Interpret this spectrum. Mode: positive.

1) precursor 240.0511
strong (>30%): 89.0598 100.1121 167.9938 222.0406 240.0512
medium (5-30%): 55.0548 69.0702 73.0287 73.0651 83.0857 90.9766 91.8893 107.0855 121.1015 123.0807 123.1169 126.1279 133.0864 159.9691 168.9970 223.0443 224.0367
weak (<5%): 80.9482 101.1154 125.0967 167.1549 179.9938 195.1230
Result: Precursor loses H2O to 222.0406. C11H14NOS2+; most likely C11H13NOS2 as [M+H]+. No structure assigned. Eluted at 5.4 min.
Ranked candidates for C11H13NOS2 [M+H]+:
  3-(1,3-benzothiazol-2-ylsulfanyl)butan-2-ol, CC(O)C(C)Sc1nc2ccccc2s1 0.18
  1-(1,3-benzothiazol-2-ylsulfanyl)butan-2-ol, CCC(O)CSc1nc2ccccc2s1 0.12
  1-(1,3-benzothiazol-2-ylsulfanyl)-2-methylpropan-2-ol, CC(C)(O)CSc1nc2ccccc2s1 0.07
  other 0.63

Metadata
MS platform: Q Exactive
Study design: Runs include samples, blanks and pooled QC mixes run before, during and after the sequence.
Study: Laboratory UC Berkeley Metabolomics
Accession: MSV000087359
